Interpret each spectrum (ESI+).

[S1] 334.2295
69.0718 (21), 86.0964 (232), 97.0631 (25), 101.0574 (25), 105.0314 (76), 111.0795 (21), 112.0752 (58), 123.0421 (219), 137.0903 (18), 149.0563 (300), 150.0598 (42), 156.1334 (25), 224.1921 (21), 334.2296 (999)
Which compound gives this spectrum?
Low-mass fragments fit 86.0964 C5H12N+. Formula: undetermined. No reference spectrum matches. tR 344 s.

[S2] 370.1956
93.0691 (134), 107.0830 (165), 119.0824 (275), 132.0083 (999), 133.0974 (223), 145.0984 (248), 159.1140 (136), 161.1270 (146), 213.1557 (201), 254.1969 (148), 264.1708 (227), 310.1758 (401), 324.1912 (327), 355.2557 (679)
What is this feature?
Losses from the precursor: CH2O2 to 324.1912, C2H4O2 to 310.1758. Formula: undetermined. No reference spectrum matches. tR 315 s.

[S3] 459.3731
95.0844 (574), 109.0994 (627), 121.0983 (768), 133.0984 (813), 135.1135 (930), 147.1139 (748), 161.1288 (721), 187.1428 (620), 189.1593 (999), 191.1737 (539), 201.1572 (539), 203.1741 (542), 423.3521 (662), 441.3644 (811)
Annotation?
Losses from the precursor: H2O to 441.3644, 2 H2O to 423.3521. Formula: undetermined. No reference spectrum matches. tR 347 s.

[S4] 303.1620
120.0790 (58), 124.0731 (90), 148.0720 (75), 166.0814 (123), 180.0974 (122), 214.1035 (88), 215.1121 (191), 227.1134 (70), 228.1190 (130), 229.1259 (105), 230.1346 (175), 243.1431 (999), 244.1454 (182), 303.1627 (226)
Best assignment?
Formula candidates: C15H27O4S+ 0.25. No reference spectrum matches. tR 291 s.

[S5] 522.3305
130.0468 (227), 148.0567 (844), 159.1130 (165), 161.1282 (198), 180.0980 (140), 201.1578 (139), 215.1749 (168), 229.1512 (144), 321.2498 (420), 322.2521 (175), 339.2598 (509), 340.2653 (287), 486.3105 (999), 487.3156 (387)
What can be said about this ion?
Losses from the precursor: 2 H2O to 486.3105. Formula: undetermined. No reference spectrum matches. tR 319 s.

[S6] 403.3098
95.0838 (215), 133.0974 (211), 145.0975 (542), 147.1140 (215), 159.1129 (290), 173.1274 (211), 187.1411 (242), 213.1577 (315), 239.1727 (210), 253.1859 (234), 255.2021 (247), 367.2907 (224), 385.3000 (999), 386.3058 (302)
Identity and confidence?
Losses from the precursor: H2O to 385.3000, 2 H2O to 367.2907. Formula: undetermined. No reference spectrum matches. tR 308 s.

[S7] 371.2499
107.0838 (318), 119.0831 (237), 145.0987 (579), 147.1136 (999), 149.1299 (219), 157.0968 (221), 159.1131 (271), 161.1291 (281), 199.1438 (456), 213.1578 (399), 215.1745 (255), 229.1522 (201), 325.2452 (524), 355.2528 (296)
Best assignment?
Losses from the precursor: CH2O2 to 325.2452. Formula: undetermined. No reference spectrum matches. tR 346 s.

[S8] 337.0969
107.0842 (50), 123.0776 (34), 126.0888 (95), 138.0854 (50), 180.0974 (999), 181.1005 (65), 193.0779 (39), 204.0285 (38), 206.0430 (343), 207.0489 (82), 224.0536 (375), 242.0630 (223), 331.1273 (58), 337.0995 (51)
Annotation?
Formula candidates: C14H17N4O4S+ 0.40. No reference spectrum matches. tR 328 s.

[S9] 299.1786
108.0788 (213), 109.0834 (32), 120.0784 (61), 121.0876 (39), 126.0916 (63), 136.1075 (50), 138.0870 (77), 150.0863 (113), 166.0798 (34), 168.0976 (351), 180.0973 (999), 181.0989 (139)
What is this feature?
Formula candidates: C15H27N2O2S+ 0.17. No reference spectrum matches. tR 328 s.

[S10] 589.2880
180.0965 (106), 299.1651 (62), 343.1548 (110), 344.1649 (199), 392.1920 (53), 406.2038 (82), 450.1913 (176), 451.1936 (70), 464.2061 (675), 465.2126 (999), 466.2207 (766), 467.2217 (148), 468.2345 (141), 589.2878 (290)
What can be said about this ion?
Formula candidates: C34H41N2O7+ 0.08; C29H41N4O9+ 0.08. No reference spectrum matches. tR 275 s.

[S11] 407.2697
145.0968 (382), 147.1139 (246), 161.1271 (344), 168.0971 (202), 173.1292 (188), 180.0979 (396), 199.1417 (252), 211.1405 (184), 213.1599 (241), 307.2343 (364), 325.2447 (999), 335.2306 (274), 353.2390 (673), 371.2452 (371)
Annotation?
Losses from the precursor: 3 H2O to 353.2390. Formula: undetermined. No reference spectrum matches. tR 292 s.

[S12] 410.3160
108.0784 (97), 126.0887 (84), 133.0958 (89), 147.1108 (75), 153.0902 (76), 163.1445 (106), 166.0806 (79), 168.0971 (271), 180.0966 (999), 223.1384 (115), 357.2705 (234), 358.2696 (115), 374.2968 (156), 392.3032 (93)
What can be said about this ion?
Losses from the precursor: 2 H2O to 374.2968. Low-mass fragments fit 133.0958 C5H13N2O2+. Formula: undetermined. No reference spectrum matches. tR 290 s.

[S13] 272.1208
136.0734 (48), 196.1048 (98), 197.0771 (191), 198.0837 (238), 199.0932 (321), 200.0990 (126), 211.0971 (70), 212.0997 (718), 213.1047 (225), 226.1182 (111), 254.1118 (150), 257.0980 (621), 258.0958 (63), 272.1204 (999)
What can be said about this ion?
Losses from the precursor: H2O to 254.1118, C2H4O2 to 212.0997. Formula: undetermined. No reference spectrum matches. tR 271 s.

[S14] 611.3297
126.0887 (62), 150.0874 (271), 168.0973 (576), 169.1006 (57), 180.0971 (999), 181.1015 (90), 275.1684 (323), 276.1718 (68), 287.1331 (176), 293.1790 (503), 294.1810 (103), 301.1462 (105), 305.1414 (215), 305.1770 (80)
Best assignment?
Best ion formula, uncertain: C33H45N4O7+. What was isolated is the M+2 isotope of that ion. tR 291 s.

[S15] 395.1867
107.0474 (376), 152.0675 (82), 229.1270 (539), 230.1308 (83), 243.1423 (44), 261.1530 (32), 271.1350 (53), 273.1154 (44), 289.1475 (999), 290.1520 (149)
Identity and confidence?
Formula candidates: C21H31O5S+ 0.31. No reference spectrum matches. tR 300 s.

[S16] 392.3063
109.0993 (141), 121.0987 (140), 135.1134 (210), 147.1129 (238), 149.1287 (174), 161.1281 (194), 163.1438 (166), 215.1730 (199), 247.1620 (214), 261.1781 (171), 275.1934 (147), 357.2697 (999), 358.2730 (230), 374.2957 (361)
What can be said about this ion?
Losses from the precursor: H2O to 374.2957, H2O + NH3 to 357.2697. Formula: undetermined. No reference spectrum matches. tR 289 s.

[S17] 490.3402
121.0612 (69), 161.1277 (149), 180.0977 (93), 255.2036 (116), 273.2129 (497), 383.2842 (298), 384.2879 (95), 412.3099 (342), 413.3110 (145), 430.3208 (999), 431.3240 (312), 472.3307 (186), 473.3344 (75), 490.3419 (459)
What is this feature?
Losses from the precursor: H2O to 472.3307, C2H4O2 to 430.3208. Formula: undetermined. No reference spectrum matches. tR 280 s.

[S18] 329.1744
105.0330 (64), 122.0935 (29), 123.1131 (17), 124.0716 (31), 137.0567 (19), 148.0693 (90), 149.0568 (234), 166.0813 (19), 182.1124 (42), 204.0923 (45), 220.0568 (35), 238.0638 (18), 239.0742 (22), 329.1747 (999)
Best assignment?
Best ion formula, uncertain: C20H25O4+. tR 265 s.

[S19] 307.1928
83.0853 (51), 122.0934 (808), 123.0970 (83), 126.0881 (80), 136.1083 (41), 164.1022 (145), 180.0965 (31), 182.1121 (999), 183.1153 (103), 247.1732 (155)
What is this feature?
Losses from the precursor: C2H4O2 to 247.1732. Low-mass fragments fit 83.0853 C6H11+. Formula: undetermined. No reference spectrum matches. tR 264 s.

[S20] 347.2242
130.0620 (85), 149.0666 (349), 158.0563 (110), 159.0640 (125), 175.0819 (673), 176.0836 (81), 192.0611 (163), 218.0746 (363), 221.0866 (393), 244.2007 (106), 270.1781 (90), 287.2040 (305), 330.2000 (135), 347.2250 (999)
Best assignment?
Losses from the precursor: NH3 to 330.2000, C2H4O2 to 287.2040. Formula: undetermined. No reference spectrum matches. tR 318 s.

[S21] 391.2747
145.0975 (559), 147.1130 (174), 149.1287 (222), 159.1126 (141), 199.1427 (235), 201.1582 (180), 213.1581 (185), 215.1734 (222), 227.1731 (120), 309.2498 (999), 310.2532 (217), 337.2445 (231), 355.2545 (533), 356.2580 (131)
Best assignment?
Losses from the precursor: 2 H2O to 355.2545, 3 H2O to 337.2445. Formula: undetermined. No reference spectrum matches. tR 341 s.

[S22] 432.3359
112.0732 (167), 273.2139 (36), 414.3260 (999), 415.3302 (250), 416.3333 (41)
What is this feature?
Losses from the precursor: H2O to 414.3260. Formula: undetermined. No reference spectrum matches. tR 272 s.

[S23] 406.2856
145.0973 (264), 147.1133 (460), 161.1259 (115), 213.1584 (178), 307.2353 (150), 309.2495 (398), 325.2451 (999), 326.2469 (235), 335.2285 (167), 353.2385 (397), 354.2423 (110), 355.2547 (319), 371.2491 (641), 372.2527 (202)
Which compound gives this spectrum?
Losses from the precursor: H2O + NH3 to 371.2491. Formula: undetermined. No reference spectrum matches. tR 345 s.

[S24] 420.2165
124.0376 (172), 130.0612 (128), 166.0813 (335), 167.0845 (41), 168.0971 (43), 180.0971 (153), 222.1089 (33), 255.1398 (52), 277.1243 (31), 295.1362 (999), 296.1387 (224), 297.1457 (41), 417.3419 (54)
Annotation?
Formula candidates: C18H34N3O6S+ 0.10. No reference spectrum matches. tR 305 s.

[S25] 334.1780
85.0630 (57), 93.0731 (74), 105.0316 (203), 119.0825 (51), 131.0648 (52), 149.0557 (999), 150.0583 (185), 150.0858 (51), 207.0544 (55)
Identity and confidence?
Best ion formula, uncertain: C14H28N3O4S+. The call may need more than this one scan. tR 300 s.
Fragment ions: 150.0858 C4H12N3O3+ (C10H16OS lost); 149.0557 C4H9N2O4+ (C10H19NS lost); 131.0648 C5H11N2S+; 119.0825 C4H11N2O2+

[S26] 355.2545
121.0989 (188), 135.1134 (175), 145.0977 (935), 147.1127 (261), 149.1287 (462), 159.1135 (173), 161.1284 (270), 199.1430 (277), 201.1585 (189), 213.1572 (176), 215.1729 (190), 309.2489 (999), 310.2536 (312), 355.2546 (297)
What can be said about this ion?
Losses from the precursor: CH2O2 to 309.2489. Formula: undetermined. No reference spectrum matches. tR 342 s.

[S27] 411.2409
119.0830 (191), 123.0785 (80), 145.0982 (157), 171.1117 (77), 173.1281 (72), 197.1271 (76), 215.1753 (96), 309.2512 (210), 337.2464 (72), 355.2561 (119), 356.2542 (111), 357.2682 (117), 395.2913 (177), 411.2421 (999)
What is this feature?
Formula: undetermined. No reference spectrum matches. tR 346 s.

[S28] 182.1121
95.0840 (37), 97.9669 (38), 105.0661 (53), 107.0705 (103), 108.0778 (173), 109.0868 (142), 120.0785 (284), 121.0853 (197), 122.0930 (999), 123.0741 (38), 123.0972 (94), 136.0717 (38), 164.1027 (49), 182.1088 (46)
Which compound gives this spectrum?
Formula candidates: C5H16N3O4+ 0.11. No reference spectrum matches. tR 265 s.

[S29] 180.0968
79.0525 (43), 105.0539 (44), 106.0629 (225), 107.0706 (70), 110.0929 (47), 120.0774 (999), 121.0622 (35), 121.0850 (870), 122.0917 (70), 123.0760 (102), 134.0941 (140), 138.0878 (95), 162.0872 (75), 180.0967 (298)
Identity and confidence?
Formula candidates: C5H14N3O4+ 0.78. Top candidate: [M+H]+ of C5H13N3O4. If C5H14N3O4+: main product ions: 162.0872 C5H12N3O3+, 138.0878 C3H12N3O3+, 123.0760 C3H11N2O3+, 122.0917 C3H12N3O2+, 120.0774 C3H10N3O2+, 107.0706 C4H11O3+, 105.0539 C4H9O3+. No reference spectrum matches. tR 325 s.

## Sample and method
Source: Homo sapiens
MS platform: maXis
Preparation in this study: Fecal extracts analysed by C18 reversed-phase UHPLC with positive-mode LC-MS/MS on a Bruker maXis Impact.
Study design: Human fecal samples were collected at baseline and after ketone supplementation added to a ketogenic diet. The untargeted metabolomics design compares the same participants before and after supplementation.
Material: feces
Time: post supplementation
Treatment: ketone supplementation with ketogenic diet
Method: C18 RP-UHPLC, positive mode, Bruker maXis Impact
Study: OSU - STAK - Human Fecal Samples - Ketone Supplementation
